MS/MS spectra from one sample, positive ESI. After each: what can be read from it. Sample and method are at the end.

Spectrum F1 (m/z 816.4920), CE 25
strong (>30%): 86.0968 [C5H12N+] 162.9554 [C2H5KO4P+] 184.0730 236.2368 [C16H30N+] 264.2681 [C18H34N+] 757.4181
medium (5-30%): 224.2364 252.2677 282.2791 [C18H36NO+] 462.4674 [C31H60NO+] 474.4659 [C32H60NO+] 476.4808 492.4769 [C32H62NO2+] 633.4230
Result: Probably PC 36:6, C44H76NO8P, as [M+K]+. Another ion of the same compound would help confirm this. The spectrum may be mixed. Observed at 7.9 min.

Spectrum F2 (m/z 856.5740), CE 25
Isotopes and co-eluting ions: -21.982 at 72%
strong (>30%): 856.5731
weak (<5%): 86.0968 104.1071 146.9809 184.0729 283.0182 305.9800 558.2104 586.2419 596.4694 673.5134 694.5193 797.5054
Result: Probably PC 42:10, C50H80NO8P, as [M+H]+. What was isolated is the M+2 isotope of that ion. Observed at 7.9 min.

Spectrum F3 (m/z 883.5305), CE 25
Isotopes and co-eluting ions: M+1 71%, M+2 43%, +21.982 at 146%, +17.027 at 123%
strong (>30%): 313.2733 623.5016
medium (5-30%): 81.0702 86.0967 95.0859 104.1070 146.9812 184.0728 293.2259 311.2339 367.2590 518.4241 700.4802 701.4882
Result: By mass alone: 104.1070 C5H14NO+, 95.0859 C7H11+, 86.0967 C5H12N+, 81.0702 C6H9+. No formula scored well. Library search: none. Observed at 7.9 min.

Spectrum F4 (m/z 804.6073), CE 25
strong (>30%): 184.0728 [C5H15NO4P+]
weak (<5%): 86.0967
Result: Ion C44H87NO9P+, likely [M+H]+ of C44H86NO9P; structure open. Likely class: Glycerophospholipids. The spectrum may be mixed. Observed at 7.9 min.

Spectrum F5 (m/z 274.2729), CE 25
strong (>30%): 274.2732 [precursor]
weak (<5%): 106.0861 [C4H12NO2+] 256.2632 [C16H34NO+]
Result: Ion formula C16H36NO2+; adduct and structure open. This scan alone may not settle the call. Observed at 7.9 min.
Ranked candidates: Palmitic acid, CCCCCCCCCCCCCCCC(=O)O as [M+NH4]+ (0.30) | Lauryldiethanolamine, CCCCCCCCCCCCN(CCO)CCO as [M+H]+ (0.13) | something else (0.57)

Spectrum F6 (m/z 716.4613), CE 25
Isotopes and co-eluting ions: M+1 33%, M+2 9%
strong (>30%): 162.9553 [C2H5KO4P+] 184.0728 657.3867 716.4567 [precursor]
medium (5-30%): 86.0967 [C5H12N+] 495.4393 [C31H59O4+]
Result: Tentatively the lipid PC 28:0 (C36H72NO8P, [M+K]+). Observed at 7.9 min.

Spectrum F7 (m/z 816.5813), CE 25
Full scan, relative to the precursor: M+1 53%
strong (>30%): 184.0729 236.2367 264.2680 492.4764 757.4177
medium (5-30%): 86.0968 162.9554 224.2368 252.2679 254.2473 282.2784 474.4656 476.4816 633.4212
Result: Precursor loses C12H20O10 to 492.4764. By mass alone: 86.0968 C5H12N+. No formula scored well. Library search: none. Observed at 7.9 min.

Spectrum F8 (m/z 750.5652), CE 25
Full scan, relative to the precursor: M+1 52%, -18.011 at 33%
strong (>30%): 184.0729 [C5H15NO4P+]
medium (5-30%): 86.0968 [C5H12N+] 146.9815 567.4372 [C30H64O7P+] 691.4294
Result: Ion formula C40H81NO9P+; adduct and structure open. Observed at 7.9 min.

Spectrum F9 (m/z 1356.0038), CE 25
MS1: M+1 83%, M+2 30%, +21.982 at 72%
strong (>30%): 184.0729 [C5H15NO4P+]
medium (5-30%): 678.5054 1356.0039 [precursor]
weak (<5%): 86.0968
Result: Ion formula probably C72H145N2O16P2+. Likely class: Glycerophospholipids. Observed at 7.9 min.

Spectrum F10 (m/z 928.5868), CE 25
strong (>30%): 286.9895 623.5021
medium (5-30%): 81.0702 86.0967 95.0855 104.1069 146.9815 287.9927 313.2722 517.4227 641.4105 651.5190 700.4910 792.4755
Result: By mass alone: 104.1069 C5H14NO+, 95.0855 C7H11+, 86.0967 C5H12N+, 81.0702 C6H9+. No formula scored well. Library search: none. Observed at 7.9 min.

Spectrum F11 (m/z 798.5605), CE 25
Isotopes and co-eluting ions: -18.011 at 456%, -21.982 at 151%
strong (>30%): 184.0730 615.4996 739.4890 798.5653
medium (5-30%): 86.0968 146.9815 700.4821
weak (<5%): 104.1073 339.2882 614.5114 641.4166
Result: Precursor loses C3H9N to 739.4890. By mass alone: 86.0968 C5H12N+. No formula scored well. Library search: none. Observed at 8.0 min.

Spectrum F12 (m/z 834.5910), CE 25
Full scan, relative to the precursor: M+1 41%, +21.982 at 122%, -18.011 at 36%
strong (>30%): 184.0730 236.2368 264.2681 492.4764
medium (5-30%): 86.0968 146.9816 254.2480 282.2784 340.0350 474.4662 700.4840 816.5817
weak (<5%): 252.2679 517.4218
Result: Precursor loses H2O to 816.5817. By mass alone: 86.0968 C5H12N+. No formula scored well. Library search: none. Observed at 8.0 min.

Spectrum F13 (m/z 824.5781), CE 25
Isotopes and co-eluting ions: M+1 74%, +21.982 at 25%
strong (>30%): 184.0729 [C5H15NO4P+]
medium (5-30%): 86.0968 [C5H12N+] 496.3388 [C24H51NO7P+] 824.5837 [precursor]
weak (<5%): 104.1072 [C5H14NO+]
Result: Probably PC 38:5;O, C46H82NO9P, as [M+H]+. Observed at 8.0 min.

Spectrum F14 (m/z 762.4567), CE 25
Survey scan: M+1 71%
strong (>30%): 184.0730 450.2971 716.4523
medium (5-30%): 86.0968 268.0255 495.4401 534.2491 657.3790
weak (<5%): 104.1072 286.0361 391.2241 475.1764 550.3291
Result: Precursor loses CH2O2 to 716.4523. By mass alone: 86.0968 C5H12N+. No formula scored well. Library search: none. Observed at 8.0 min.

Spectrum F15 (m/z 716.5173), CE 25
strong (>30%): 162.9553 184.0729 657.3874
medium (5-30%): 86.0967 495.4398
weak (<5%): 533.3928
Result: Ion formula probably C39H75NO8P+. The spectrum may be mixed. Observed at 8.0 min.

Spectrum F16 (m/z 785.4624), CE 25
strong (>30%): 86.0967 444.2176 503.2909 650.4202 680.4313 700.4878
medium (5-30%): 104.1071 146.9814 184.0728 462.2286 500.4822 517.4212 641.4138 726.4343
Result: By mass alone: 104.1071 C5H14NO+, 86.0967 C5H12N+. No formula scored well. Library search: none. The spectrum may be mixed. Observed at 8.0 min.

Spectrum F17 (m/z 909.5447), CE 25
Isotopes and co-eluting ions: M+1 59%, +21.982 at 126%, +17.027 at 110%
strong (>30%): 339.2887 [C21H39O3+] 649.5176
medium (5-30%): 81.0703 [C6H9+] 86.0966 91.0544 [C7H7+] 93.0699 [C7H9+] 95.0857 [C7H11+] 104.1071 109.1014 [C8H13+] 146.9814 293.2262 [C22H29+] 301.8318 311.2358 367.2616 [C18H40O5P+]
Result: Ion C49H82O13P+, likely [M+H]+ of C49H81O13P; structure open. Observed at 8.0 min.

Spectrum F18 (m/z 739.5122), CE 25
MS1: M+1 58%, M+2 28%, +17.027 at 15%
strong (>30%): 86.0968 [C5H12N+] 162.9553 [C2H5KO4P+] 680.4402 [C36H68KNO6P+] 739.5135 [precursor]
medium (5-30%): 184.0729 556.4481
weak (<5%): 104.1072 [C5H14NO+] 362.1553 438.0609
Result: Tentatively the lipid SM 34:2;O2 (C39H77N2O6P, [M+K]+). Another ion of the same compound would help confirm this. Observed at 8.0 min.

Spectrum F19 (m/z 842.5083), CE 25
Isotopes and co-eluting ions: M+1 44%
strong (>30%): 86.0968 [C5H12N+] 162.9554 [C2H5KO4P+] 184.0730 783.4337 842.5050 [precursor]
medium (5-30%): 104.1072 [C5H14NO+] 146.9816 262.2519 305.9790 621.4869 659.4396
weak (<5%): 339.2898 560.2427 586.2457
Result: Ion formula probably C46H78KNO8P+. Another ion of the same compound would help confirm this. Observed at 8.0 min.

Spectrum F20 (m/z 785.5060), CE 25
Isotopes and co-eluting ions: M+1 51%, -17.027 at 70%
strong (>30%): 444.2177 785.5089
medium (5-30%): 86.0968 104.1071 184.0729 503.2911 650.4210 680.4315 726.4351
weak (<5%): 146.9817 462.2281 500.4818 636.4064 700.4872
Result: Precursor loses C3H9N to 726.4351. By mass alone: 104.1071 C5H14NO+, 86.0968 C5H12N+. No formula scored well. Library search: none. Observed at 8.0 min.

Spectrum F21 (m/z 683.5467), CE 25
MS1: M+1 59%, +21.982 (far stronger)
strong (>30%): 184.0728 [C5H15NO4P+]
medium (5-30%): 262.2524 [C18H32N+] 683.5475 [precursor]
weak (<5%): 86.0968 [C5H12N+] 500.4820 [C34H62NO+]
Result: Ion C39H76N2O5P+, likely [M+H-H2O]+ of C39H77N2O6P; structure open. Observed at 8.0 min.

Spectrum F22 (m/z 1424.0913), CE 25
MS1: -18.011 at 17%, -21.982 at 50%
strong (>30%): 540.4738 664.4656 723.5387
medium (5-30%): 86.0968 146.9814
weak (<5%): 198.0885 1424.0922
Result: Ion formula probably C78H154N4NaO12P2+. Another ion of the same compound would help confirm this. Some main peaks are unassigned, so the spectrum may be mixed. Observed at 8.0 min.

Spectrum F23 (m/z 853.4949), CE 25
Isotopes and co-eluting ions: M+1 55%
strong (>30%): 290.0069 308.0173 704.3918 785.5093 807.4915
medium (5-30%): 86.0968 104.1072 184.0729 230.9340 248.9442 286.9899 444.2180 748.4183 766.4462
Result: Precursor loses CH2O2 to 807.4915. By mass alone: 104.1072 C5H14NO+, 86.0968 C5H12N+. No formula scored well. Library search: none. Observed at 8.0 min.

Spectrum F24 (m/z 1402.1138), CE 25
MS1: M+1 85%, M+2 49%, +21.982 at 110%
strong (>30%): 184.0728 [C5H15NO4P+]
medium (5-30%): 701.5665
weak (<5%): 86.0968 [C5H12N+] 664.4665 723.5402 724.5433
Result: Probably SM 34:2;O2, C39H77N2O6P, as [2M+H]+. Another ion of the same compound would help confirm this. Observed at 8.1 min.

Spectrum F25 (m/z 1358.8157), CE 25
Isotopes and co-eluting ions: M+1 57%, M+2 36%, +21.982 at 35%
strong (>30%): 186.0757 [C8H12NO4+] 204.0862 [C8H14NO5+]
medium (5-30%): 126.0549 [C6H8NO2+] 138.0546 [C7H8NO2+] 144.0653 [C6H10NO3+] 274.0916 [C11H16NO7+] 292.1020 [C11H18NO8+] 366.1387 [C14H24NO10+] 522.5237 540.5354
weak (<5%): 168.0653 [C8H10NO3+] 284.2948 [C18H38NO+]
Result: Tentatively GM2 d18:0/16:0, CCCCCCCCCCCCCCCC(=O)NC(COC1OC(CO)C(OC2OC(CO)C(OC3OC(CO)C(O)C(O)C3NC(C)=O)C(OC3(C(=O)O)CC(O)C(NC(C)=O)C(C(O)C(O)CO)O3)C2O)C(O)C1O)C(O)CCCCCCCCCCCCCCC or a related isomer (C65H119N3O26, [M+H]+). Observed at 8.1 min.
Ranked candidates for C65H119N3O26 [M+H]+: GM2 d18:0/16:0, CCCCCCCCCCCCCCCC(=O)NC(COC1OC(CO)C(OC2OC(CO)C(OC3OC(CO)C(O)C(O)C3NC(C)=O)C(OC3(C(=O)O)CC(O)C(NC(C)=O)C(C(O)C(O)CO)O3)C2O)C(O)C1O)C(O)CCCCCCCCCCCCCCC (0.15) | something else (0.85)

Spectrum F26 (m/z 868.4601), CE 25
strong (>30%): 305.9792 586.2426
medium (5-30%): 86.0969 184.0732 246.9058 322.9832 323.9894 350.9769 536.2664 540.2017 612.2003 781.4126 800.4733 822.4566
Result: Precursor loses CH2O2 to 822.4566. By mass alone: 86.0969 C5H12N+. No formula scored well. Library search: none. Observed at 8.1 min.

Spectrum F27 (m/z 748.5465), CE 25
strong (>30%): 184.0728 [C5H15NO4P+]
medium (5-30%): 748.5482 [precursor]
weak (<5%): 86.0968
Result: Probably PC 32:1;O, C40H78NO9P, as [M+H]+. Observed at 8.1 min.

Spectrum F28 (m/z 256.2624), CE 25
strong (>30%): 256.2626 [precursor]
weak (<5%): 88.0760 [C4H10NO+] 102.0916 [C5H12NO+] 232.9275
Result: Ion C16H34NO+, likely [M+H]+ of C16H33NO; structure open. Observed at 8.1 min.
Ranked candidates for C16H33NO [M+H]+: Palmitamide, CCCCCCCCCCCCCCCC(N)=O (0.34) | N-tetradecylacetamide, CCCCCCCCCCCCCCNC(C)=O (0.09) | something else (0.57)

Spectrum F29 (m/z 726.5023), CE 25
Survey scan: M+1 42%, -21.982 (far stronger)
strong (>30%): 146.9814 [C2H5NaO4P+] 521.4555 543.4369 [C33H60NaO4+] 667.4293 [C35H65NaO8P+] 726.5026 [precursor]
medium (5-30%): 86.0967 [C5H12N+]
weak (<5%): 439.2210
Result: Ion formula probably C38H74NNaO8P+. Likely class: Glycerophospholipids. Observed at 8.1 min.

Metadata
Sample origin: Homo sapiens
MS platform: ABI Sciex 6600 TripleTOF
Material: Cultured cells
Strain: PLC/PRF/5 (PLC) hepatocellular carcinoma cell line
Genotype: circLARP2 knockout
Sample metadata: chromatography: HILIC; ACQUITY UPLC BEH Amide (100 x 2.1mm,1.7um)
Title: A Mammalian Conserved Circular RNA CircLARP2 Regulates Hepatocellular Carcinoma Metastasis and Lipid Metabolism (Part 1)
